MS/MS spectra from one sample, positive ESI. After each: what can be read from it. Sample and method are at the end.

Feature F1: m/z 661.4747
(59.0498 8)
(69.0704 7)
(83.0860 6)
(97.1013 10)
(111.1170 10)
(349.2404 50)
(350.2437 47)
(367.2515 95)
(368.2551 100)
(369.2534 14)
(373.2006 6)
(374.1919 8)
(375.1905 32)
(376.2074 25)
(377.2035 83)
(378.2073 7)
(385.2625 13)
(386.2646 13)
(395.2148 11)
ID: By mass alone: 111.1170 C8H15+, 97.1013 C7H13+, 83.0860 C6H11+, 69.0704 C5H9+, 59.0498 C3H7O+. Eluted at 40.1 min.

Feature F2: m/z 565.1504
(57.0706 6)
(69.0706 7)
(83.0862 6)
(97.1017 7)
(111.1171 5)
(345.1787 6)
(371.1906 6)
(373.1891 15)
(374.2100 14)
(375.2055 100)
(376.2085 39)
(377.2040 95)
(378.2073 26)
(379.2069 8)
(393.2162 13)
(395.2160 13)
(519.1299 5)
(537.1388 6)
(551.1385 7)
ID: By mass alone: 97.1017 C7H13+, 83.0862 C6H11+, 69.0706 C5H9+, 57.0706 C4H9+. Eluted at 39.8 min.

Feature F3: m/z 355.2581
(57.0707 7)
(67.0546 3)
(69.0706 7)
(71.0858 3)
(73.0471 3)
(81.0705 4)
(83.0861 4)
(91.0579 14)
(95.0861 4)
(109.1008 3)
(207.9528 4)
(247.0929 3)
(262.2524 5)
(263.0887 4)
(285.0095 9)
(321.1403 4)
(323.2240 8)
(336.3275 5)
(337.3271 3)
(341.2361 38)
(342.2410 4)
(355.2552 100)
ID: By mass alone: 109.1008 C8H13+, 95.0861 C7H11+, 83.0861 C6H11+, 81.0705 C6H9+, 71.0858 C5H11+, 69.0706 C5H9+, 67.0546 C5H7+, 57.0707 C4H9+. Eluted at 39.8 min.

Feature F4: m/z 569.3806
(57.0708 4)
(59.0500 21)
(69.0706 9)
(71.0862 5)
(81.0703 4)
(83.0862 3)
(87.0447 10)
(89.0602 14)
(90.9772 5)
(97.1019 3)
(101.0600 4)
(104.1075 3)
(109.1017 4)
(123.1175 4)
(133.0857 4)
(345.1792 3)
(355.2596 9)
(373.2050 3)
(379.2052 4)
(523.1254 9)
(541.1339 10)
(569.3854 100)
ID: Tentatively Tris(2-ethylhexyl)trimellitate, CCCCC(CC)COC(=O)c1ccc(C(=O)OCC(CC)CCCC)c(C(=O)OCC(CC)CCCC)c1 or a related isomer (C33H54O6, [M+Na]+). The call may need more than this one scan. Eluted at 40.1 min.
Annotated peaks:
- 57.0708 C4H9+
- 59.0500 C3H7O+
- 69.0706 C5H9+
- 71.0862 C5H11+
- 81.0703 C6H9+
- 83.0862 C6H11+
- 87.0447 C4H7O2+
- 97.1019 C7H13+
- 101.0600 C5H9O2+
- 109.1017 C8H13+
- 123.1175 C9H15+
- 569.3854 C33H54NaO6+ precursor
Structure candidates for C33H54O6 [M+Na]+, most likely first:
- Tris(2-ethylhexyl)trimellitate, CCCCC(CC)COC(=O)c1ccc(C(=O)OCC(CC)CCCC)c(C(=O)OCC(CC)CCCC)c1 0.14
- trioctyl benzene-1,2,4-tricarboxylate, CCCCCCCCOC(=O)c1ccc(C(=O)OCCCCCCCC)c(C(=O)OCCCCCCCC)c1 0.11
- tris(6-methylheptyl) benzene-1,3,5-tricarboxylate, CC(C)CCCCCOC(=O)c1cc(C(=O)OCCCCCC(C)C)cc(C(=O)OCCCCCC(C)C)c1 0.04
- tris(2-ethylhexyl) benzene-1,3,5-tricarboxylate, CCCCC(CC)COC(=O)c1cc(C(=O)OCC(CC)CCCC)cc(C(=O)OCC(CC)CCCC)c1 0.03
- something else 0.68

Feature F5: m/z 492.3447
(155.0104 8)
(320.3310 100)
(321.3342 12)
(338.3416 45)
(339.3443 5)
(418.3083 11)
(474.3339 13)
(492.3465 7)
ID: Likely the lipid LPE O-20:2 (C25H50NO6P, [M+H]+). Eluted at 40.2 min.
Annotated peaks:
- 155.0104 C3H8O5P+
- 320.3310 C22H42N+
- 338.3416 C22H44NO+
- 418.3083 C22H45NO4P+ (loss of C3H6O2)
- 474.3339 C25H49NO5P+ (loss of H2O)
- 492.3465 C25H51NO6P+ precursor

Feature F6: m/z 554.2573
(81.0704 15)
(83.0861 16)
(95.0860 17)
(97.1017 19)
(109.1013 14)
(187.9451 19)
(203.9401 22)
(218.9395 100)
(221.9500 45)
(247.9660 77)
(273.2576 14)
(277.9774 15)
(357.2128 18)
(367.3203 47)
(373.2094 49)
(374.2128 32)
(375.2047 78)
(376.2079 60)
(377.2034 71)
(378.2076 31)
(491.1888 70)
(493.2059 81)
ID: By mass alone: 109.1013 C8H13+, 97.1017 C7H13+, 95.0860 C7H11+, 83.0861 C6H11+, 81.0704 C6H9+. Eluted at 39.9 min.

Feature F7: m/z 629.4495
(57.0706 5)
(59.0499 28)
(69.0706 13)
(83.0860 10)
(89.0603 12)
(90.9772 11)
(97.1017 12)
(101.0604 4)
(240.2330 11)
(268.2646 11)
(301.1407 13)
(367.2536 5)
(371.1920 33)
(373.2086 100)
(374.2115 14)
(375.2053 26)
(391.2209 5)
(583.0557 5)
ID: By mass alone: 97.1017 C7H13+, 89.0603 C4H9O2+, 83.0860 C6H11+, 69.0706 C5H9+, 59.0499 C3H7O+, 57.0706 C4H9+. Eluted at 40.0 min.

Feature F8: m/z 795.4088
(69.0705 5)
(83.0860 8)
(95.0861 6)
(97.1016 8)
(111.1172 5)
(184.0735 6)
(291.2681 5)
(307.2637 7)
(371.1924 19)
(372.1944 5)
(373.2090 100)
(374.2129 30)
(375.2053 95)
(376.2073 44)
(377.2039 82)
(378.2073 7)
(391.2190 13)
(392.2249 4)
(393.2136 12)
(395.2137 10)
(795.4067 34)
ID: By mass alone: 97.1016 C7H13+, 95.0861 C7H11+, 83.0860 C6H11+, 69.0705 C5H9+. Eluted at 39.8 min.

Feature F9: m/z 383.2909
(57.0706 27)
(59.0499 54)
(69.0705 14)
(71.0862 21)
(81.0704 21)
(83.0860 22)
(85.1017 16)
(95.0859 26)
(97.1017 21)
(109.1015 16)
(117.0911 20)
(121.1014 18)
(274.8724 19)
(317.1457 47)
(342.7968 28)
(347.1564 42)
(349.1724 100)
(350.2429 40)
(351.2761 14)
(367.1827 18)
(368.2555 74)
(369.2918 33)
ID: By mass alone: 121.1014 C9H13+, 117.0911 C6H13O2+, 109.1015 C8H13+, 97.1017 C7H13+, 95.0859 C7H11+, 85.1017 C6H13+, 83.0860 C6H11+, 81.0704 C6H9+, 71.0862 C5H11+, 69.0705 C5H9+, 59.0499 C3H7O+, 57.0706 C4H9+. Eluted at 40.2 min.

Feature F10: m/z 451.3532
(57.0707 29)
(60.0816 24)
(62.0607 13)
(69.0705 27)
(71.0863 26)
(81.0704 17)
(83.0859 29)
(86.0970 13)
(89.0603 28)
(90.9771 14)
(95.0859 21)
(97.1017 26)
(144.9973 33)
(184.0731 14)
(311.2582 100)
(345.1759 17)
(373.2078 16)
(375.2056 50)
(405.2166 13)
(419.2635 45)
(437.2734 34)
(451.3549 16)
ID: By mass alone: 97.1017 C7H13+, 95.0859 C7H11+, 89.0603 C4H9O2+, 86.0970 C5H12N+, 83.0859 C6H11+, 81.0704 C6H9+, 71.0863 C5H11+, 69.0705 C5H9+, 62.0607 C2H8NO+, 60.0816 C3H10N+, 57.0707 C4H9+. Possible markers: 89.0603 (polyethylene glycol unit). Eluted at 40.1 min.

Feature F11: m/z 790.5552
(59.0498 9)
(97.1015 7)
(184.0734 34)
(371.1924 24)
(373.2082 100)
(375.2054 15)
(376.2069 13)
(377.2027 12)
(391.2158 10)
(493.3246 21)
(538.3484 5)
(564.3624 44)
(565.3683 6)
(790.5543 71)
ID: By mass alone: 97.1015 C7H13+, 59.0498 C3H7O+. Eluted at 40.1 min.

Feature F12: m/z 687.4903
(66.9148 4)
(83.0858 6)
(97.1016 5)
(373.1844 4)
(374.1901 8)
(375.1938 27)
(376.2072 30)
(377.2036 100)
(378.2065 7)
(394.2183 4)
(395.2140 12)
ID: By mass alone: 83.0858 C6H11+. Candidate ion formulas, none certain: C35H67N4O9+ 0.22. Eluted at 39.9 min.

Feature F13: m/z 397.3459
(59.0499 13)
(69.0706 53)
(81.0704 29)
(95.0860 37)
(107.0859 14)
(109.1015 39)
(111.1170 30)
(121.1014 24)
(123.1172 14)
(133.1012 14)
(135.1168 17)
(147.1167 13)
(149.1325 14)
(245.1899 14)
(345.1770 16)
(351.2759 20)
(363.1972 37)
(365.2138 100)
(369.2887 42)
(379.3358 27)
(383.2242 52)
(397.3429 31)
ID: Ion formula C28H45O+; adduct and structure open. Eluted at 39.9 min.
Annotated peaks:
- 59.0499 C3H7O+
- 69.0706 C5H9+
- 81.0704 C6H9+
- 95.0860 C7H11+
- 107.0859 C8H11+
- 109.1015 C8H13+
- 111.1170 C8H15+
- 121.1014 C9H13+
- 123.1172 C9H15+
- 133.1012 C10H13+
- 135.1168 C10H15+
- 147.1167 C11H15+
- 149.1325 C11H17+
- 245.1899 C17H25O+
- 379.3358 C28H43+ (loss of H2O)
- 397.3429 C28H45O+ precursor

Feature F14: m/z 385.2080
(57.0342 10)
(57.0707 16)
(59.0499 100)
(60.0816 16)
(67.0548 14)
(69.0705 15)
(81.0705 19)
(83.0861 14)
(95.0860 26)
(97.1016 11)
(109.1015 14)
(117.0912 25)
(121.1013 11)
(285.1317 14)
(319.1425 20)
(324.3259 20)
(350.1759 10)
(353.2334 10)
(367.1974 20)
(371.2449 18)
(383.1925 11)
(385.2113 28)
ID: Candidate ion formulas, none certain: C17H29N4O6+ 0.54. Top candidate: [M+H]+ of C17H28N4O6. Under C17H29N4O6+: main product ions: 367.1974 C17H27N4O5+, 121.1013 C9H13+, 117.0912 C6H13O2+, 109.1015 C8H13+, 97.1016 C7H13+, 95.0860 C7H11+, 83.0861 C6H11+, 81.0705 C6H9+, 69.0705 C5H9+, 67.0548 C5H7+, 60.0816 C3H10N+, 59.0499 C3H7O+, 57.0707 C4H9+, 57.0342 C3H5O+. Eluted at 39.8 min.

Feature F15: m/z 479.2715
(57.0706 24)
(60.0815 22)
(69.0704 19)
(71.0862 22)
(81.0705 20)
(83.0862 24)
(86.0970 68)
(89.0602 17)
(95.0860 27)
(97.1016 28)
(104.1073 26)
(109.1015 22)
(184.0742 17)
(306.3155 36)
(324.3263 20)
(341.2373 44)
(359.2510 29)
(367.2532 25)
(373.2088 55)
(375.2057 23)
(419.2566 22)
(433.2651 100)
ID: By mass alone: 109.1015 C8H13+, 104.1073 C5H14NO+, 97.1016 C7H13+, 95.0860 C7H11+, 89.0602 C4H9O2+, 86.0970 C5H12N+, 83.0862 C6H11+, 81.0705 C6H9+, 71.0862 C5H11+, 69.0704 C5H9+, 60.0815 C3H10N+, 57.0706 C4H9+. Possible markers: 104.1073 (choline), 89.0602 (polyethylene glycol unit). Eluted at 40.1 min.

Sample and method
Source: Bathymodiolus azoricus
MS platform: Q Exactive
Preparation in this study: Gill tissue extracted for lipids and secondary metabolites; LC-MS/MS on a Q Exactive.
Material: gill tissue
Dataset: Bathymodiolus comp
Keywords: metabolomics
Repository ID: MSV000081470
